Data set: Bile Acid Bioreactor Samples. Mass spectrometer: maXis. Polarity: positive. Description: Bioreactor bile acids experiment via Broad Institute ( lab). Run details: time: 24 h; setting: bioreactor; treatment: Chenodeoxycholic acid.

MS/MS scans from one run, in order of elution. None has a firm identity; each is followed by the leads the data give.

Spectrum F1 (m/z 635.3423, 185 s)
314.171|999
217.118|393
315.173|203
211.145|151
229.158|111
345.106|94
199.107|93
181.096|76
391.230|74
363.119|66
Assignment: Ion C30H47N6O9+, likely [M+H]+ of C30H46N6O9; structure open. This scan alone may not settle the call. Confidence 0.71.
Fragment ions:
181.096 = C9H13N2O2+
199.107 = C9H15N2O3+
211.145 = C11H19N2O2+
229.158 = C16H21O+
314.171 = C14H24N3O5+
363.119 = C17H19N2O7+

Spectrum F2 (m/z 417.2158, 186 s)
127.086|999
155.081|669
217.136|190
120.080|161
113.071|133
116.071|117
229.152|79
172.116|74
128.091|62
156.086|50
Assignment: Ion C21H29N4O5+, likely [M+H]+ of C21H28N4O5; structure open. This scan alone may not settle the call. Confidence 0.85.
Fragment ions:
113.071 = C5H9N2O+
116.071 = C5H10NO2+
120.080 = C8H10N+
127.086 = C6H11N2O+
155.081 = C7H11N2O2+
229.152 = C11H21N2O3+
Ranked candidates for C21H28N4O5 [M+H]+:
NCC(=O)N1CCCC1C(=O)NC(Cc1ccccc1)C(=O)N1CCCC1C(=O)O (in silico), p=0.15
not listed, p=0.85

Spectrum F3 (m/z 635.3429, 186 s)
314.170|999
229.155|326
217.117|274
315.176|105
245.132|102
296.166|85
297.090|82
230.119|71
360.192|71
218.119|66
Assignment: Tentative composition C30H47N6O9+. Confidence 0.76.
Fragment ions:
229.155 = C11H21N2O3+
230.119 = C14H16NO2+
245.132 = C19H17+
296.166 = C19H22NO2+
Ranked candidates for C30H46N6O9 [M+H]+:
CC(C)CC(NC(=O)C1CCCN1C(=O)C1CCC(=O)N1)C(=O)N1CCCC1C(=O)N1CCCC1C(=O)NC(C(=O)O)C(C)O (in silico), p=0.10
CCC(C)C(NC(=O)C1CCCN1C(=O)C1CCC(=O)N1)C(=O)N1CCCC1C(=O)N1CCCC1C(=O)NC(C(=O)O)C(C)O (in silico), p=0.03
not listed, p=0.87

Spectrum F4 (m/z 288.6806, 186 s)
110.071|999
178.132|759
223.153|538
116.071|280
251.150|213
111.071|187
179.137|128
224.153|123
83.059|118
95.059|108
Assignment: No confident formula. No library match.

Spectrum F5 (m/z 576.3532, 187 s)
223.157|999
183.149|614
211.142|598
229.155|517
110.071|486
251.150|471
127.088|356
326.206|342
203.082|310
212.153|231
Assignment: Ion C28H46N7O6+, likely [M+H]+ of C28H45N7O6; structure open. This scan alone may not settle the call. Confidence 0.90.
Fragment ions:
110.071 = C5H8N3+
127.088 = C6H11N2O+
183.149 = C10H19N2O+
203.082 = C11H11N2O2+
229.155 = C11H21N2O3+
Ranked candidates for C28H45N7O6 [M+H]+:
CC(C)CC(NC(=O)C1CCCN1C(=O)C(CC(C)C)NC(=O)C(N)Cc1cnc[nH]1)C(=O)N1CCCC1C(=O)O, p=0.30
CCC(C)C(NC(=O)C1CCCN1C(=O)C(NC(=O)C(N)Cc1cnc[nH]1)C(C)CC)C(=O)N1CCCC1C(=O)O (in silico), p=0.03
CCC(C)C(NC(=O)C(N)Cc1cnc[nH]1)C(=O)N1CCCC1C(=O)NC(CC(C)C)C(=O)N1CCCC1C(=O)O (in silico), p=0.03
not listed, p=0.64

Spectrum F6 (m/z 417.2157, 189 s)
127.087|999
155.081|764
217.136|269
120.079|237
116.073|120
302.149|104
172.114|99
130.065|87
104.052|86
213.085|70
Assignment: Tentative composition C21H29N4O5+. Confidence 0.56.
Fragment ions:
127.087 = C6H11N2O+
130.065 = C9H8N+
155.081 = C7H11N2O2+
213.085 = C9H13N2O4+
217.136 = C13H17N2O+
302.149 = C16H20N3O3+
Ranked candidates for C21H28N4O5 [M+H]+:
NC(Cc1ccccc1)C(=O)N1CCCC1C(=O)NCC(=O)N1CCCC1C(=O)O, p=0.08
NCC(=O)N1CCCC1C(=O)NC(Cc1ccccc1)C(=O)N1CCCC1C(=O)O (in silico), p=0.06
CC=C(NC(=O)C(C)N)C(=O)NC(Cc1ccccc1)C(=O)N1CCCC1C(=O)O (in silico), p=0.03
not listed, p=0.83

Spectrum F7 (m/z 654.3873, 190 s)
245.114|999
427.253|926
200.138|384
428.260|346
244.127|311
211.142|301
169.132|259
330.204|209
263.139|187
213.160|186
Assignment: Tentative composition C31H53N6O9+. What was isolated is the M+1 isotope of that ion. Confidence 0.66.

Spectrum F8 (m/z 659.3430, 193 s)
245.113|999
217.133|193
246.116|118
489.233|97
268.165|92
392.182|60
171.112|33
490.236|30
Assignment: Likely CC(NC(=O)C(N)C(C)C)C(=O)N1CCCC1C(=O)NC(Cc1ccccc1)C(=O)N1CCCC1C(=O)NC(CCC(=O)O)C(=O)O or a close isomer (C32H46N6O9, [M+H]+). Class: Carboxylic acids and derivatives. Confidence 0.80.
Fragment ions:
217.133 = C13H17N2O+
268.165 = C13H22N3O3+
Ranked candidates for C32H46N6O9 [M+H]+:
CC(NC(=O)C(N)C(C)C)C(=O)N1CCCC1C(=O)NC(Cc1ccccc1)C(=O)N1CCCC1C(=O)NC(CCC(=O)O)C(=O)O, p=0.80
not listed, p=0.20

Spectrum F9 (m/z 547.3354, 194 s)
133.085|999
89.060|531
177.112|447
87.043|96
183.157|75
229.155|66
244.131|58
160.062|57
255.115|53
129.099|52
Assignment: [M+H]+ of C24H50O13, probably dodecaethylene glycol, OCCOCCOCCOCCOCCOCCOCCOCCOCCOCCOCCOCCO. Confidence 0.83.
Fragment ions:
87.043 = C4H7O2+
89.060 = C4H9O2+ (piece *CCOCCO)
133.085 = C6H13O3+ (piece *CCOCCOCCO)
177.112 = C8H17O4+ (piece *CCOCCOCCOCCO)
255.115 = C20H15+
Ranked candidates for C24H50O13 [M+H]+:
dodecaethylene glycol, OCCOCCOCCOCCOCCOCCOCCOCCOCCOCCOCCOCCO, p=0.83
not listed, p=0.17

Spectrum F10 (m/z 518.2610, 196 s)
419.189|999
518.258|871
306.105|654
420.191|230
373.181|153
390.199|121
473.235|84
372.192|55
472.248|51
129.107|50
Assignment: Ion C23H37N5NaO7+, likely [M+Na]+ of C23H37N5O7; structure open. Confidence 0.81.
Fragment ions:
472.248 = C22H35N5NaO5+ (loss of CH2O2)
473.235 = C22H34N4NaO6+ (loss of CH3NO)
518.258 = C23H37N5NaO7+ precursor

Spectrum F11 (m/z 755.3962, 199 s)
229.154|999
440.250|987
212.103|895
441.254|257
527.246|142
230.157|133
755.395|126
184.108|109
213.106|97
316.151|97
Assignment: Ion C33H55N8O12+, likely [M+H]+ of C33H54N8O12; structure open. Confidence 0.85.
Fragment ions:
184.108 = C8H14N3O2+
212.103 = C9H14N3O3+
755.395 = C33H55N8O12+ precursor

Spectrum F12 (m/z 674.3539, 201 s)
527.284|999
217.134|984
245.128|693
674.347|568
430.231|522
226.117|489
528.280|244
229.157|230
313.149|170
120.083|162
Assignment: Likely CC(C)C(NC(=O)C(CO)NC(=O)C(CCC(N)=O)NC(=O)C1CCCN1C(=O)C1CCCN1C(=O)C(N)Cc1ccccc1)C(=O)O or a close isomer (C32H47N7O9, [M+H]+). Confidence 0.72.
Fragment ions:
217.134 = C13H17N2O+
229.157 = C16H21O+
245.128 = C14H17N2O2+
674.347 = C32H48N7O9+ precursor
Ranked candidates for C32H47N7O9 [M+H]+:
CC(C)C(NC(=O)C(CO)NC(=O)C(CCC(N)=O)NC(=O)C1CCCN1C(=O)C1CCCN1C(=O)C(N)Cc1ccccc1)C(=O)O, p=0.72
not listed, p=0.28

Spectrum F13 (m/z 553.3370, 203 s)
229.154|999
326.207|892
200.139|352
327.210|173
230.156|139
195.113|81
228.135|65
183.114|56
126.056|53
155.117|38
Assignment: Tentatively CCC(C)C(NC(=O)C(N)CC(N)=O)C(=O)N1CCCC1C(=O)N1CCCC1C(=O)NC(CC(C)C)C(=O)O or a related isomer (C26H44N6O7, [M+H]+). This scan alone may not settle the call. Confidence 0.52.
Fragment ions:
126.056 = C6H8NO2+
183.114 = C9H15N2O2+
195.113 = C10H15N2O2+
200.139 = C9H18N3O2+
228.135 = C10H18N3O3+
229.154 = C11H21N2O3+
Ranked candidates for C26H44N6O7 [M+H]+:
CCC(C)C(NC(=O)C(N)CC(N)=O)C(=O)N1CCCC1C(=O)N1CCCC1C(=O)NC(CC(C)C)C(=O)O, p=0.30
CCC(C)C(NC(=O)C1CCCN1C(=O)C1CCCN1C(=O)C(NC(=O)C(N)CC(N)=O)C(C)CC)C(=O)O (in silico), p=0.09
not listed, p=0.61

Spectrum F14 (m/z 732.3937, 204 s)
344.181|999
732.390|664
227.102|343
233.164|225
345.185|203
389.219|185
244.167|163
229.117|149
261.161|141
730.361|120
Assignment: Tentatively CC(C)CC(NC(=O)C(NC(=O)C1CCCN1C(=O)C(N)CCC(=O)O)C(C)C)C(=O)NCC(=O)N1CCCC1C(=O)NC(C(=O)O)C(C)C or a related isomer (C33H55N7O10, [M+Na]+). Another ion of the same compound would help confirm this. Confidence 0.59.

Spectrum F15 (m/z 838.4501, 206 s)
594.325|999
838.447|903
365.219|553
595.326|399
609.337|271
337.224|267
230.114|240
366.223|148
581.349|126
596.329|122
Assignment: Tentatively CCC(C)C(NC(=O)C1CCCN1C(=O)CNC(=O)C1CCCN1C(=O)C(Cc1ccccc1)NC(=O)C1CCCN1)C(=O)N1CCCC1C(=O)NC(CC(N)=O)C(=O)O or a related isomer (C41H59N9O10, [M+H]+). Class: Peptidomimetics. Confidence 0.51.
Ranked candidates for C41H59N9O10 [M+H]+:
CCC(C)C(NC(=O)C1CCCN1C(=O)CNC(=O)C1CCCN1C(=O)C(Cc1ccccc1)NC(=O)C1CCCN1)C(=O)N1CCCC1C(=O)NC(CC(N)=O)C(=O)O, p=0.51
CC(C)CC(NC(=O)C1CCCN1C(=O)CNC(=O)C1CCCN1C(=O)C(Cc1ccccc1)NC(=O)C1CCCN1)C(=O)N1CCCC1C(=O)NC(CC(N)=O)C(=O)O (in silico), p=0.05
not listed, p=0.44

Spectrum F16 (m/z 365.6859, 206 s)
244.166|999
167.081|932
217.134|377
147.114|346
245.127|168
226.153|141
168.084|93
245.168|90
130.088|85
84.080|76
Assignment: Low-mass fragments fit 130.088 C6H12NO2+, 84.080 C5H10N+. No confident formula. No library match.

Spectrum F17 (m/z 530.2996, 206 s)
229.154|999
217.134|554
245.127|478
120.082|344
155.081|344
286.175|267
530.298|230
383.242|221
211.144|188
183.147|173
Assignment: Ion C27H40N5O6+, likely [M+H]+ of C27H39N5O6; structure open. This scan alone may not settle the call. Confidence 0.88.
Fragment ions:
120.082 = C8H10N+
155.081 = C7H11N2O2+
211.144 = C11H19N2O2+
217.134 = C13H17N2O+
229.154 = C11H21N2O3+
530.298 = C27H40N5O6+ precursor
Ranked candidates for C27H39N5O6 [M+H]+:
CCC(C)C(NC(=O)C1CCCN1C(=O)CNC(=O)C1CCCN1C(=O)C(N)Cc1ccccc1)C(=O)O, p=0.26
CC(C)CC(NC(=O)C1CCCN1C(=O)CNC(=O)C1CCCN1C(=O)C(N)Cc1ccccc1)C(=O)O (in silico), p=0.05
not listed, p=0.69

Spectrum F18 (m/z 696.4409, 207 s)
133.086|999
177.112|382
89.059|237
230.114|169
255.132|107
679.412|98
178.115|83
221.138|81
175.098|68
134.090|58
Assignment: [M+NH4]+ of C30H62O16, probably HO-PEG15-OH, OCCOCCOCCOCCOCCOCCOCCOCCOCCOCCOCCOCCOCCOCCOCCO. Confidence 0.72.
Fragment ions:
89.059 = C4H9O2+ (piece *CCOCCO)
133.086 = C6H13O3+ (piece *CCOCCOCCO)
175.098 = C8H15O4+
177.112 = C8H17O4+ (piece *CCOCCOCCOCCO)
221.138 = C10H21O5+ (piece *CCOCCOCCOCCOCCO)
679.412 = C30H63O16+ (loss of NH3)
Ranked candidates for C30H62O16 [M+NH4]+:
HO-PEG15-OH, OCCOCCOCCOCCOCCOCCOCCOCCOCCOCCOCCOCCOCCOCCOCCO, p=0.72
not listed, p=0.28

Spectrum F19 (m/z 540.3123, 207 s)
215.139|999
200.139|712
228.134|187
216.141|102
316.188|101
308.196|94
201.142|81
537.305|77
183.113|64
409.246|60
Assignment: Tentative composition C29H42N5O5+. Another ion of the same compound would help confirm this. Confidence 0.54.
Fragment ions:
183.113 = C9H15N2O2+
200.139 = C9H18N3O2+
215.139 = C10H19N2O3+
228.134 = C10H18N3O3+
308.196 = C16H26N3O3+

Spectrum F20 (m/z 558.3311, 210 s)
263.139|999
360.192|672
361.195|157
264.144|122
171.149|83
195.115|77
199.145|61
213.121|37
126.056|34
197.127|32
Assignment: Likely CC(C)C(N)C(=O)NC(C(=O)N1CCCC1C(=O)N1CCCC1C(=O)NC(Cc1ccccc1)C(=O)O)C(C)C or a close isomer (C29H43N5O6, [M+H]+). Confidence 0.77.
Fragment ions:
171.149 = C9H19N2O+
199.145 = C10H19N2O2+
263.139 = C14H19N2O3+
Ranked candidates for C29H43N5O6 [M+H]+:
CC(C)C(N)C(=O)NC(C(=O)N1CCCC1C(=O)N1CCCC1C(=O)NC(Cc1ccccc1)C(=O)O)C(C)C, p=0.77
not listed, p=0.23

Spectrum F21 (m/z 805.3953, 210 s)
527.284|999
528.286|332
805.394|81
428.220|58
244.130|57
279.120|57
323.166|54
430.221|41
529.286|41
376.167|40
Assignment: Ion C37H57N8O10S+, likely [M+H]+ of C37H56N8O10S; structure open. Confidence 0.81.
Ranked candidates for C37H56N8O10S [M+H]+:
CSCCC(N)C(=O)NC(Cc1ccccc1)C(=O)N1CCCC1C(=O)N1CCCC1C(=O)NC(CCC(N)=O)C(=O)NC(CO)C(=O)NC(C(=O)O)C(C)C (in silico), p=0.21
not listed, p=0.79

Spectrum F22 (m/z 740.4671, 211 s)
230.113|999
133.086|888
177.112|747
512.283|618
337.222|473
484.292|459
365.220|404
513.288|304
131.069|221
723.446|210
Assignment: Tentative composition C32H70NO17+. Confidence 0.81.
Fragment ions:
131.069 = C6H11O3+
133.086 = C6H13O3+
177.112 = C8H17O4+
337.222 = C16H33O7+

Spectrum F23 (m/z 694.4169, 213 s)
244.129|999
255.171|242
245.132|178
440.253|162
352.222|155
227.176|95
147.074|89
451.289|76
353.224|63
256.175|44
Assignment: Ion C33H56N7O9+, likely [M+H]+ of C33H55N7O9; structure open. Confidence 0.75.
Fragment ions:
227.176 = C12H23N2O2+
255.171 = C13H23N2O3+

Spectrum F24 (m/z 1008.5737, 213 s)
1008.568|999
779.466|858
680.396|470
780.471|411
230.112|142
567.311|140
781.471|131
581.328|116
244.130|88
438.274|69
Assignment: Tentatively CCC(C)C(NC(=O)C(CCC(=O)O)NC(=O)C(CC(C)C)NC(=O)C(CCC(N)=O)NC(=O)C1CCCN1C(=O)C(N)C(C)C)C(=O)NC(C(=O)N1CCCC1C(=O)NC(CC(N)=O)C(=O)O)C(C)C or a related isomer (C46H77N11O14, [M+H]+). Confidence 0.52.
Ranked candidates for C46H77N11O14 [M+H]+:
CCC(C)C(NC(=O)C(CCC(=O)O)NC(=O)C(CC(C)C)NC(=O)C(CCC(N)=O)NC(=O)C1CCCN1C(=O)C(N)C(C)C)C(=O)NC(C(=O)N1CCCC1C(=O)NC(CC(N)=O)C(=O)O)C(C)C, p=0.41
not listed, p=0.59

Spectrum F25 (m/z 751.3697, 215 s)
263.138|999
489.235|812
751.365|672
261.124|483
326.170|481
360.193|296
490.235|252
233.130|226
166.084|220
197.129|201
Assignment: Likely CC(C)C(NC(=O)C1CCCN1C(=O)C(N)Cc1ccc(O)cc1)C(=O)NC(CCC(=O)O)C(=O)N1CCCC1C(=O)NC(Cc1ccccc1)C(=O)O or a close isomer (C38H50N6O10, [M+H]+). Confidence 0.76.
Fragment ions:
197.129 = C10H17N2O2+
261.124 = C14H17N2O3+
263.138 = C14H19N2O3+
751.365 = C38H51N6O10+ precursor
Ranked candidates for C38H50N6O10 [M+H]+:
CC(C)C(NC(=O)C1CCCN1C(=O)C(N)Cc1ccc(O)cc1)C(=O)NC(CCC(=O)O)C(=O)N1CCCC1C(=O)NC(Cc1ccccc1)C(=O)O, p=0.76
not listed, p=0.24

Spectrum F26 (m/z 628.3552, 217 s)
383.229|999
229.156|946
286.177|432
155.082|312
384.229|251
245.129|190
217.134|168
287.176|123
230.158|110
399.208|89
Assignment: Tentatively Isoleucine, L-prolyl-phenylalanyl-prolylglycyl-prolyl-, CCC(C)C(NC(=O)C1CCCN1C(=O)CNC(=O)C1CCCN1C(=O)C(Cc1ccccc1)NC(=O)C1CCCN1)C(=O)O or a related isomer (C32H46N6O7, [M+H]+). What was isolated is the M+1 isotope of that ion. Confidence 0.54.

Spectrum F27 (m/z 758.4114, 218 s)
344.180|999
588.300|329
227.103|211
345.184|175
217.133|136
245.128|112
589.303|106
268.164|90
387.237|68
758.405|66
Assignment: Ion C37H56N7O10+, likely [M+H]+ of C37H55N7O10; structure open. Confidence 0.88.
Fragment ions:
217.133 = C13H17N2O+
245.128 = C14H17N2O2+
758.405 = C37H56N7O10+ precursor
Ranked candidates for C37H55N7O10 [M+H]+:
CC(NC(=O)C(N)C(C)C)C(=O)N1CCCC1C(=O)NC(Cc1ccccc1)C(=O)N1CCCC1C(=O)NC(CCC(=O)O)C(=O)NC(C(=O)O)C(C)C (in silico), p=0.22
not listed, p=0.78

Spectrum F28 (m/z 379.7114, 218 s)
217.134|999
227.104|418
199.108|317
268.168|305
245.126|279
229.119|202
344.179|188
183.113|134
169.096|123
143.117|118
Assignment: No confident formula. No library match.

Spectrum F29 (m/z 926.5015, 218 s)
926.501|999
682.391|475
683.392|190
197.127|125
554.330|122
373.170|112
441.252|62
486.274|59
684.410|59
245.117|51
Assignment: Ion C45H68N9O12+, likely [M+H]+ of C45H67N9O12; structure open. This scan alone may not settle the call. Confidence 0.75.

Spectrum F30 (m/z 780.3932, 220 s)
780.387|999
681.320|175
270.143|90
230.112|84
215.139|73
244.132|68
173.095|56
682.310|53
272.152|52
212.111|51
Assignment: Ion C37H55N7NaO10+, likely [M+Na]+ of C37H55N7O10; structure open. Another ion of the same compound would help confirm this. Confidence 0.82.
